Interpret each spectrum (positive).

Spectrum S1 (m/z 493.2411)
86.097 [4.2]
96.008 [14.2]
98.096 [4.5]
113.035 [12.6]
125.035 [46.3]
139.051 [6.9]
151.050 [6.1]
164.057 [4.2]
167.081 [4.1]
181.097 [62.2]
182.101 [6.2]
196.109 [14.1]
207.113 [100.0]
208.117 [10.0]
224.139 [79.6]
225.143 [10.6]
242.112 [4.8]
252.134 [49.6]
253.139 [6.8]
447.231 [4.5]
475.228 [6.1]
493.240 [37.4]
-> Ion formula probably C22H33N6O7+. Observed at 315 s.
Peak formulas, by exact mass: 86.097: C5H12N+ | 96.008: C4H2NO2+ | 98.096: C6H12N+ | 113.035: C4H5N2O2+ | 125.035: C5H5N2O2+ | 139.051: C6H7N2O2+ | 151.050: C7H7N2O2+ | 164.057: C6H6N5O+ | 167.081: C8H11N2O2+ | 181.097: C9H13N2O2+ | 196.109: C9H14N3O2+ | 207.113: C11H15N2O2+ | 224.139: C11H18N3O2+ | 252.134: C12H18N3O3+ | 493.240: C22H33N6O7+ precursor

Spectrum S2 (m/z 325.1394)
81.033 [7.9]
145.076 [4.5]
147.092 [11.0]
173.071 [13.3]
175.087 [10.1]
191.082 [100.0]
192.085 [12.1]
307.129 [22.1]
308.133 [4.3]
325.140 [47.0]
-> [M+H]+ of C15H20N2O6, probably Quinoxalinedione + 2Methyl +, Cc1cc2[nH]c(=O)c(=O)n(CC(O)C(O)C(O)CO)c2cc1C. Class: Diazanaphthalenes. Observed at 233 s.
Structure candidates for C15H20N2O6 [M+H]+, most likely first: Quinoxalinedione + 2Methyl +, Cc1cc2[nH]c(=O)c(=O)n(CC(O)C(O)C(O)CO)c2cc1C (78%) | Cc1cc2[nH]c(=O)c(=O)[nH]c2c(CC(O)C(O)C(O)CO)c1C (5%) | other (17%)
Peak formulas, by exact mass: 81.033: C5H5O+ | 145.076: C9H9N2+ | 147.092: C9H11N2+ | 173.071: C10H9N2O+ | 175.087: C10H11N2O+ | 191.082: C10H11N2O2+ (*n1c(=O)c(=O)[nH]c2cc(C)c(C)cc21) | 307.129: C15H19N2O5+ (loss of H2O) | 325.140: C15H21N2O6+ precursor

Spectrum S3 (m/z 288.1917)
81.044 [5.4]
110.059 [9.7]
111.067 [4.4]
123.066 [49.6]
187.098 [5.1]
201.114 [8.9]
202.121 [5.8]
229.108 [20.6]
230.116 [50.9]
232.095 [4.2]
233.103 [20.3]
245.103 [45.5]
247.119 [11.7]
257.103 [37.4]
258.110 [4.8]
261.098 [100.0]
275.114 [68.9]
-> Ion formula probably C13H26N3O4+. Some main peaks are unassigned, so the spectrum may be mixed. Observed at 144 s.

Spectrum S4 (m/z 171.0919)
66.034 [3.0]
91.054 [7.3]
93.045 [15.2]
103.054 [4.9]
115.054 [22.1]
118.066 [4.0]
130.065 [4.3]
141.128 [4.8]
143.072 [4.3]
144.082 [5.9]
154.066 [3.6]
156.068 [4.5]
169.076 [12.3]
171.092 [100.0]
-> [M+H]+ of C11H10N2, probably 2-benzylpyrazine, c1ccc(Cc2cnccn2)cc1. Class: Diazines. Observed at 376 s.
Structure candidates for C11H10N2 [M+H]+, most likely first: 2-benzylpyrazine, c1ccc(Cc2cnccn2)cc1 (74%) | other (26%)
Peak formulas, by exact mass: 66.034: C4H4N+ | 91.054: C7H7+ benzyl/tropylium | 93.045: C5H5N2+ (*Cc1cnccn1) | 103.054: C8H7+ (loss of C3H4N2) | 115.054: C9H7+ (loss of C2H4N2) | 118.066: C8H8N+ (loss of C3H3N) | 130.065: C9H8N+ (loss of C2H3N) | 144.082: C10H10N+ (loss of HCN) | 154.066: C11H8N+ (loss of NH3) | 156.068: C10H8N2+• | 171.092: C11H11N2+ precursor

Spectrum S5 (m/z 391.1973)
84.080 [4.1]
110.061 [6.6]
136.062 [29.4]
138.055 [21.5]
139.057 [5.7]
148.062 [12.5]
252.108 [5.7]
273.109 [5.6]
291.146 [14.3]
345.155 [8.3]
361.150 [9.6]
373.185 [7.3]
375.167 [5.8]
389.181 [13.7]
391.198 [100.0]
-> Composition C19H27N4O5+; not identified further. This scan alone may not settle the call. Observed at 242 s.

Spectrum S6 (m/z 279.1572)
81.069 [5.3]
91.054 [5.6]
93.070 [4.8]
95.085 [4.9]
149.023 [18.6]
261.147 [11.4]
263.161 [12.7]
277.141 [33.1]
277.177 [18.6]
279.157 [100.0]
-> C14H24NaO4+; most likely C14H24O4 as [M+Na]+. No structure assigned. Observed at 397 s.

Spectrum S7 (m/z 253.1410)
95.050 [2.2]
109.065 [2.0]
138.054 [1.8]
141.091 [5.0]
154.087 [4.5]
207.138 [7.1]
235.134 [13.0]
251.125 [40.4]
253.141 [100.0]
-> Composition C12H22NaO4+; not identified further. This scan alone may not settle the call. Observed at 348 s.

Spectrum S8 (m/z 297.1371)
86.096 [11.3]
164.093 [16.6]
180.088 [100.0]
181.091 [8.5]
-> Small ions: 86.096 C5H12N+. Observed at 76 s.

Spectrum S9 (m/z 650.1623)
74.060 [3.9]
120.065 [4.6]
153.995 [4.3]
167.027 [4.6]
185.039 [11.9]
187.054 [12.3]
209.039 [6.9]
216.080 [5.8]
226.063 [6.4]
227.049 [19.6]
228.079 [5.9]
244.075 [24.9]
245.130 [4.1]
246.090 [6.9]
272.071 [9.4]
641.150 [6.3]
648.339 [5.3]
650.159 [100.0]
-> Small ions: 120.065 C4H10NO3+, 74.060 C3H8NO+. Observed at 371 s.

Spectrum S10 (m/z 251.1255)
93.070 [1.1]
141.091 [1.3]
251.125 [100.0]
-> Ion formula probably C12H20NaO4+. Another ion of the same compound would help confirm this. Observed at 351 s.
Peak formulas, by exact mass: 93.070: C7H9+ | 141.091: C8H13O2+ | 251.125: C12H20NaO4+ precursor

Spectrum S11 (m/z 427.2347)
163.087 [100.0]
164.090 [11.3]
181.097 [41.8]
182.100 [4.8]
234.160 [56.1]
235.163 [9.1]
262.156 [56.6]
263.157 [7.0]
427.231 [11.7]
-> Tentative formulas, best first: C23H31N4O4+ (82% of fragment height). Observed at 335 s.

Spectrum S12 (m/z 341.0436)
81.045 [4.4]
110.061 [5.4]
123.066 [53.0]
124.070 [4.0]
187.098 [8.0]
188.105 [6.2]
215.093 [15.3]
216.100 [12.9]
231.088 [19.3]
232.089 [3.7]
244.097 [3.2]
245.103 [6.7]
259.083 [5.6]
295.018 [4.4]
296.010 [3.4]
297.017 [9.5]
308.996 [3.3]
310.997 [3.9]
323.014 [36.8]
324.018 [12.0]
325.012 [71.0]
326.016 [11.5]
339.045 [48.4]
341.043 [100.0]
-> Small ions: 123.066 C5H7N4+, 81.045 C4H5N2+. Observed at 311 s.

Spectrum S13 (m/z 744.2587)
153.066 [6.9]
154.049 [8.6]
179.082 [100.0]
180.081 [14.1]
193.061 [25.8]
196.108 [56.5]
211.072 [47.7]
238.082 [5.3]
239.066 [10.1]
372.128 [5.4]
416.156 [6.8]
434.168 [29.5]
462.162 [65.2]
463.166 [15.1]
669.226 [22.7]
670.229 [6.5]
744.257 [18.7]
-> Tentative formulas, best first: C28H47N3O18P+ (96% of fragment height). Precursor loses C2H5NO2 to 669.226. Small ions: 153.066 C7H9N2O2+. Observed at 362 s.

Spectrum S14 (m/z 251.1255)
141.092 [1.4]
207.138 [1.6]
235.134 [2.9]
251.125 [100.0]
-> Ion formula probably C12H20NaO4+. Another ion of the same compound would help confirm this. Observed at 350 s.

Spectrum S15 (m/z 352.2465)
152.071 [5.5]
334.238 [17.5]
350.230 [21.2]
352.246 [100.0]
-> Ion formula probably C18H35NNaO4+. Another ion of the same compound would help confirm this. Observed at 402 s.

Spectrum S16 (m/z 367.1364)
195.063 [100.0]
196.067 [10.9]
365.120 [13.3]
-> Ion formula probably C16H24NaO8+. Another ion of the same compound would help confirm this. Observed at 304 s.
Peak formulas, by exact mass: 195.063: C8H12NaO4+

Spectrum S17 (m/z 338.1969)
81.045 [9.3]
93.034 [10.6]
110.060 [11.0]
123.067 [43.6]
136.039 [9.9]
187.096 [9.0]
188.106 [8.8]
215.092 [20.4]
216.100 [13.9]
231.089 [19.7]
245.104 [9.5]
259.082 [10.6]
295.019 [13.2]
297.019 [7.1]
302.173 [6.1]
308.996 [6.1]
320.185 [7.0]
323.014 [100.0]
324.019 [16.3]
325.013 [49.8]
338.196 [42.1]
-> Small ions: 123.067 C5H7N4+, 110.060 C6H8NO+, 93.034 C6H5O+, 81.045 C4H5N2+. Observed at 310 s.

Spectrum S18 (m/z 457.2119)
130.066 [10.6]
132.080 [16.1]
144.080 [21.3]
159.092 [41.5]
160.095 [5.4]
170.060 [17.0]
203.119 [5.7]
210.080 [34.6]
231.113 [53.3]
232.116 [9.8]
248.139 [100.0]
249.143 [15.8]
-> Ion formula probably C20H33N4O6S+. Another ion of the same compound would help confirm this. Observed at 70 s.
Peak formulas, by exact mass: 130.066: C9H8N+ | 132.080: C9H10N+ | 144.080: C10H10N+ | 159.092: C10H11N2+ | 203.119: C12H15N2O+ | 210.080: C7H16NO4S+ | 231.113: C13H15N2O2+ | 248.139: C13H18N3O2+

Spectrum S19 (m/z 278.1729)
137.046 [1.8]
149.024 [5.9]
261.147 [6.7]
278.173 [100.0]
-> Ion formula probably C14H25NNaO3+. This scan alone may not settle the call. Observed at 391 s.

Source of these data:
Species: Burkholderia cenocepacia
Mass spectrometer: impact II
Medium: synthetic CF sputum medium (SCFM2)
Method: positive mode, impact II
Genotype: wild type
Strain: K56-2
Data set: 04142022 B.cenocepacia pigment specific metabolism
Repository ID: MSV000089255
